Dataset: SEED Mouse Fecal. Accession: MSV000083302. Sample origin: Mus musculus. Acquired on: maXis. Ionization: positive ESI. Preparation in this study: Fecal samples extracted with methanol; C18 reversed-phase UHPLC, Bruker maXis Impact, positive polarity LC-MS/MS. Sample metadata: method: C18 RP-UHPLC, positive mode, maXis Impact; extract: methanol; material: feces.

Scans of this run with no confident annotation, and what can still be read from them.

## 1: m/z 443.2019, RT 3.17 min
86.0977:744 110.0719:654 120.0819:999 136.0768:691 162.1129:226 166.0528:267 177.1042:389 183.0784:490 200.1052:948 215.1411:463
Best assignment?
Fragments with one fitting formula: 86.0977 C5H12N+. Possible markers: 86.0977 (leucine or isoleucine immonium). Tentative formulas, best first: C24H31N2O4S+, score 0.11.

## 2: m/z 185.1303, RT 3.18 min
77.0389:142[C6H5+] 83.0872:127[C6H11+] 95.0497:149[C6H7O+ (C3H10N2O lost)] 98.0979:189[C6H12N+ (C3H5NO2 lost)] 111.0440:78[C6H7O2+ (C3H10N2 lost)] 123.0818:159[C8H11O+ (CH6N2O lost)] 125.0237:174 126.0925:999[C7H12NO+ (C2H5NO lost)] 127.0954:156 140.0483:124
What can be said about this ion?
Best ion formula, uncertain: C9H17N2O2+.
Structure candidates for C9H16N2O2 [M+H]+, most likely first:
  N-methyl-2-(2-oxopyrrolidin-1-yl)butanamide, CCC(C(=O)NC)N1CCCC1=O 0.28
  N-[3-(2-oxopyrrolidin-1-yl)propyl]acetamide, CC(=O)NCCCN1CCCC1=O 0.08
  something else 0.64

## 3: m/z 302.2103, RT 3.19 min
69.0709:44[C5H9+] 75.0564:28 86.0978:999[C5H12N+] 87.1006:36 110.0716:27 132.1033:188[C6H14NO2+] 143.1193:734[C7H15N2O+] 144.1216:35 171.1145:47[C8H15N2O2+] 189.1244:73[C8H17N2O3+]
Best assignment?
Ion C14H28N3O4+, likely [M+H]+ of C14H27N3O4; structure open. A better scan would help confirm this.

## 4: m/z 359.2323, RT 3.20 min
70.0662:189[C4H8N+] 86.0973:709[C5H12N+] 120.0828:250[C8H10N+] 132.1034:128[C6H14NO2+] 141.1040:151[C7H13N2O+] 156.1033:475[C8H14NO2+] 166.0880:126[C9H12NO2+] 183.1156:148 201.1251:999[C9H17N2O3+] 263.1410:224[C14H19N2O3+ (C2H12N2O2 lost)]
Identity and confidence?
Tentatively Asn-Leu-Ile, CCC(C)C(NC(=O)C(CC(C)C)NC(=O)C(N)CC(N)=O)C(=O)O or a related isomer (C16H30N4O5, [M+H]+). A better scan would help confirm this.

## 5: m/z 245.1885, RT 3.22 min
72.0821:659[C4H10N+] 86.0980:999[C5H12N+] 91.0545:53[C7H7+] 95.0888:43 110.0717:54 119.0882:49 133.1042:47 146.1188:517[C7H16NO2+ (C5H9NO lost)] 155.1190:41[C8H15N2O+ (C4H10O2 lost)] 181.0588:40
Best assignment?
Best ion formula, uncertain: C12H25N2O3+. A better scan would help confirm this.

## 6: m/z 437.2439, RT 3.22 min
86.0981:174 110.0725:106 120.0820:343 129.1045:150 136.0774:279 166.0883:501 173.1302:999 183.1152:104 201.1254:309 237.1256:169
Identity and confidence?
Fragments with one fitting formula: 129.1045 C6H13N2O+, 86.0981 C5H12N+. Possible markers: 86.0981 (leucine or isoleucine immonium). Tentative formulas, best first: C26H33N2O4+, score 0.28.

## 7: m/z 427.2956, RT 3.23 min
70.0663:175[C4H8N+] 72.0821:121[C4H10N+] 86.0977:204[C5H12N+] 120.0823:663[C8H10N+] 136.0773:200[C8H10NO+] 159.0935:130[C10H11N2+] 185.1670:160[C10H21N2O+] 215.1409:999[C10H19N2O3+] 216.1444:132 219.1514:169[C13H19N2O+]
Which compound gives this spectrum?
Best ion formula, uncertain: C21H39N4O5+.
Structure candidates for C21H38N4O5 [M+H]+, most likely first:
  CC(C)CC(NC(=O)C(N)C(C)C)C(=O)N1CCCC1C(=O)NC(C(=O)O)C(C)C 0.06
  CCC(C)C(N)C(=O)NC(C(=O)N1CCCC1C(=O)NC(C(=O)O)C(C)C)C(C)C (in silico) 0.04
  CC(C)CC(N)C(=O)NC(C(=O)N1CCCC1C(=O)NC(C(=O)O)C(C)C)C(C)C (in silico) 0.04
  CCC(C)C(NC(=O)C(N)C(C)C)C(=O)N1CCCC1C(=O)NC(C(=O)O)C(C)C (in silico) 0.03
  something else 0.83

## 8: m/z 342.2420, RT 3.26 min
70.0673:187[C4H8N+] 86.0980:349[C5H12N+] 110.0721:104[C5H8N3+] 120.0836:87 132.1033:99[C6H14NO2+] 159.0945:95 183.1517:99[C10H19N2O+] 187.1470:90 229.1564:999[C11H21N2O3+] 253.0963:230
Identity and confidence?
Tentatively diprotin A, CCC(C)C(N)C(=O)N1CCCC1C(=O)NC(C(=O)O)C(C)CC or a related isomer (C17H31N3O4, [M+H]+). Likely class: Carboxylic acids and derivatives.
Structure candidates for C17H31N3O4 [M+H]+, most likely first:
  diprotin A, CCC(C)C(N)C(=O)N1CCCC1C(=O)NC(C(=O)O)C(C)CC 0.37
  Ile-Ile-Pro, CCC(C)C(N)C(=O)NC(C(=O)N1CCCC1C(=O)O)C(C)CC 0.06
  Ile-Leu-Pro, CCC(C)C(N)C(=O)NC(CC(C)C)C(=O)N1CCCC1C(=O)O 0.05
  Ile-Pro-Leu, CCC(C)C(N)C(=O)N1CCCC1C(=O)NC(CC(C)C)C(=O)O 0.04
  something else 0.48
